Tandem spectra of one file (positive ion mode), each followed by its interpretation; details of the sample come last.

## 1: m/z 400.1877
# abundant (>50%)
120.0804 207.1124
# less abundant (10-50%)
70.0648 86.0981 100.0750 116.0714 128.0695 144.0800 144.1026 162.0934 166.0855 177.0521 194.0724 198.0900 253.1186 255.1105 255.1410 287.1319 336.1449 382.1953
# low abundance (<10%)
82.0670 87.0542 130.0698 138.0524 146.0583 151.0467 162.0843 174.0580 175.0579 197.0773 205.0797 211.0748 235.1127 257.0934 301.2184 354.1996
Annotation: By mass alone: 120.0804 C8H10N+, 116.0714 C5H10NO2+, 70.0648 C4H8N+. Commonly read as 120.0804 (phenylalanine immonium), though other structures fit. No confident formula. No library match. tR 784 s.

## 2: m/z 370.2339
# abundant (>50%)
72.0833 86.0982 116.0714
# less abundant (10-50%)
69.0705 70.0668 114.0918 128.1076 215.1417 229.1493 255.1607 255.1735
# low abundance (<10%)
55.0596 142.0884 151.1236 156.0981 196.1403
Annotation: Ion formula C18H32N3O5+; adduct and structure open. A better scan would help confirm this. tR 784 s.

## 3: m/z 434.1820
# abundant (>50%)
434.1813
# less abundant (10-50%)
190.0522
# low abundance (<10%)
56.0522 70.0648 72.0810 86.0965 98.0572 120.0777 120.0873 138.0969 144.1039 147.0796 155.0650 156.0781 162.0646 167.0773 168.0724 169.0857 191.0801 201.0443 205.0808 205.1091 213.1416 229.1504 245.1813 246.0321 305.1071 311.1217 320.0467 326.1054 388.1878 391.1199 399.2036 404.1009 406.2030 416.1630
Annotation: By mass alone: 86.0965 C5H12N+, 72.0810 C4H10N+, 70.0648 C4H8N+. Commonly read as 86.0965 (leucine or isoleucine immonium), 70.0648 (proline immonium), though other structures fit. No confident formula. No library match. tR 785 s.

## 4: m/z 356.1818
# abundant (>50%)
116.0699 [C5H10NO2+] 227.1029 [C10H15N2O4+]
# less abundant (10-50%)
70.0662 [C4H8N+] 84.0461 85.0681 181.0953 213.1191
# low abundance (<10%)
72.0859 129.0699 [C10H9+] 193.0947 197.1299 [C10H17N2O2+] 209.0936 [C10H13N2O3+] 310.1438 328.1641 338.0884 338.1169 339.1856
Annotation: Likely formula C16H25N3O6 ([M+H]+, ion C16H26N3O6+). Likely class: Carboxylic acids and derivatives. Estimated probability 0.79. tR 787 s.

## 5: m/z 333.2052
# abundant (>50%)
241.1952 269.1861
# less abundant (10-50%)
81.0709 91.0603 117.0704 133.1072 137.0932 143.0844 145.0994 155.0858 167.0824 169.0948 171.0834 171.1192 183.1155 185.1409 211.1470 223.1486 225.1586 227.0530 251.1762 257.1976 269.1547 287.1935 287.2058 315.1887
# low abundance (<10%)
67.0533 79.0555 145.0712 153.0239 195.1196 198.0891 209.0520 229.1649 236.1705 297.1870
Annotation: Likely formula C20H28O4 ([M+H]+, ion C20H29O4+). Some main peaks are unassigned, so the spectrum may be mixed. tR 787 s.

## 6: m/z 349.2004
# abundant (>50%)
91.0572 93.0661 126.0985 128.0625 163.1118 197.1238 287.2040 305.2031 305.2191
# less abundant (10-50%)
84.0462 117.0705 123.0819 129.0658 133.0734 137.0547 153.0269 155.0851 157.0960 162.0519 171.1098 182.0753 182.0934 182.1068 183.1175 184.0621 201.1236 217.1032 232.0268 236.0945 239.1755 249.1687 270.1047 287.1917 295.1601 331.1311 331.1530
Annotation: Likely formula C20H28O5 ([M+H]+, ion C20H29O5+). Some main peaks are unassigned, so the spectrum may be mixed. tR 784 s.

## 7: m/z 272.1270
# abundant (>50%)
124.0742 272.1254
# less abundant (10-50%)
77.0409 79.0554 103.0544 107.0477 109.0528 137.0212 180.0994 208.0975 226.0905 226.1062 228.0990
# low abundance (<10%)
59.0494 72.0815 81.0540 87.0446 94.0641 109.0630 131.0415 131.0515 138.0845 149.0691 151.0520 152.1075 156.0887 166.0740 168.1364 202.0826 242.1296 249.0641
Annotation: By mass alone: 103.0544 C8H7+, 87.0446 C4H7O2+, 79.0554 C6H7+, 72.0815 C4H10N+, 59.0494 C3H7O+. No confident formula. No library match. tR 787 s.

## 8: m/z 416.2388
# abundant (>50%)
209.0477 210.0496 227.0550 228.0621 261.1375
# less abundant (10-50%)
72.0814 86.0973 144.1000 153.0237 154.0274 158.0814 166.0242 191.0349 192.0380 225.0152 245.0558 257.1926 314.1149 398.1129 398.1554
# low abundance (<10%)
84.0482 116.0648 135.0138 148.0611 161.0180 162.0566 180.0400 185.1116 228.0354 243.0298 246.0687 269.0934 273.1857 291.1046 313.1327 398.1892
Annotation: By mass alone: 166.0242 C6H4N3O3+, 86.0973 C5H12N+, 72.0814 C4H10N+. Commonly read as 86.0973 (leucine or isoleucine immonium), though other structures fit. No confident formula. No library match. tR 786 s.

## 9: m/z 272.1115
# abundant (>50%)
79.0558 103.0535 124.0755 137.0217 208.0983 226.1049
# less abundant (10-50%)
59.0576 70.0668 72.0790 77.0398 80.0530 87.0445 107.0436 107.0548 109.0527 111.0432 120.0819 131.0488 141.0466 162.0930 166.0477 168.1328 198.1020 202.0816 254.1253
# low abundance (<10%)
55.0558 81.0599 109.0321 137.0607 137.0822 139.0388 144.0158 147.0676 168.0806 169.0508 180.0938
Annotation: By mass alone: 120.0819 C8H10N+, 87.0445 C4H7O2+, 77.0398 C6H5+. No confident formula. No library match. tR 786 s.

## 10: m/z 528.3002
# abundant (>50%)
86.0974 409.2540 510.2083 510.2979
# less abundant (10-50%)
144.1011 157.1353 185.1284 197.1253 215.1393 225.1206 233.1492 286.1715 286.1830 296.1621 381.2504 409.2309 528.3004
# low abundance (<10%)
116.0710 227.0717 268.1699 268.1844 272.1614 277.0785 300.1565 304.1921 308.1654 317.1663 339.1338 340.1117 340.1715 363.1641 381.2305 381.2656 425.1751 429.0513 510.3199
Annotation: By mass alone: 116.0710 C5H10NO2+, 86.0974 C5H12N+. Commonly read as 86.0974 (leucine or isoleucine immonium), though other structures fit. No confident formula. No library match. tR 786 s.

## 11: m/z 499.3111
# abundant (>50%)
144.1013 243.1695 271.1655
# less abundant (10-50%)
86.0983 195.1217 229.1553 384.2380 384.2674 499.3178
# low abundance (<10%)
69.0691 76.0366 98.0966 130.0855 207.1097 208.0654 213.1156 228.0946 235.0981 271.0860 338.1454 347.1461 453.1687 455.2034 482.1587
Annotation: By mass alone: 98.0966 C6H12N+, 69.0691 C5H9+. No confident formula. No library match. tR 784 s.

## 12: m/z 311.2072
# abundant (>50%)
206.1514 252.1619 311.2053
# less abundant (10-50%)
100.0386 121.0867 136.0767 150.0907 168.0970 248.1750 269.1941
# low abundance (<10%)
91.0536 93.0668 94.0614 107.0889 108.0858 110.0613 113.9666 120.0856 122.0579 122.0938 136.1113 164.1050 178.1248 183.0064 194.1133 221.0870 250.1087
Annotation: By mass alone: 136.0767 C8H10NO+, 121.0867 C5H13O3+, 110.0613 C6H8NO+. Ranked ion formulas (unconfirmed): C15H27N4O3+ 0.29. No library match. tR 786 s.

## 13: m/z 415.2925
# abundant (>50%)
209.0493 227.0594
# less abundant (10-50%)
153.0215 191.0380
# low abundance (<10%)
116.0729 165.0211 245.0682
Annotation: Ranked ion formulas (unconfirmed): C18H44N2O6P+ 0.11. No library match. tR 785 s.

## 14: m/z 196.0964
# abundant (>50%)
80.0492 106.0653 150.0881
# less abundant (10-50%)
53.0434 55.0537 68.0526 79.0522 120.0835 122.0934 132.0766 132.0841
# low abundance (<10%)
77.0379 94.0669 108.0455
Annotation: Likely formula C10H13NO3 ([M+H]+, ion C10H14NO3+). tR 785 s.

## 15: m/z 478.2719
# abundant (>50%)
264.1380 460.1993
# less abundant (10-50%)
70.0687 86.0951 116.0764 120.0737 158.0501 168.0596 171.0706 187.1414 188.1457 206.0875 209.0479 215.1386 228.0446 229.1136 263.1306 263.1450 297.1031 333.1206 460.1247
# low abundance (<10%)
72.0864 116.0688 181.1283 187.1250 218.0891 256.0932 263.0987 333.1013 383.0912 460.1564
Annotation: Tentative composition C24H37N4O6+. What was isolated is the M+1 isotope of that ion. tR 785 s.

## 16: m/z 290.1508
# abundant (>50%)
244.1464 [C14H18N3O+ loss of CH2O2]
# less abundant (10-50%)
131.0684 133.0771 [C8H9N2+] 160.0768 [C10H10NO+] 160.0880 [C9H10N3+] 176.0769 188.0789 202.1001 [C13H14O2+•] 216.1557 290.1479 [C15H20N3O3+ (precursor)]
# low abundance (<10%)
69.0738 72.0828 108.0851 127.0859 [C6H11N2O+] 144.0573 149.0639 161.0973 [C11H13O+] 162.1051 173.1080 [C11H13N2+] 184.0910 186.0993 194.0942 211.1093 [C10H15N2O3+ loss of C5H5N] 227.1047 233.0879 254.1411
Annotation: Tentative composition C15H20N3O3+. Estimated probability 0.66. tR 785 s.

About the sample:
Source given for the study: vinegar
Instrument: Agilent 5977B,  TripleTOF5600
Sample metadata: material: commercial vinegar
Dataset: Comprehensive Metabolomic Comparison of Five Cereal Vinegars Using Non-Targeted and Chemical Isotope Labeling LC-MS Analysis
Keywords: GC-MS, LC-MS
Accession: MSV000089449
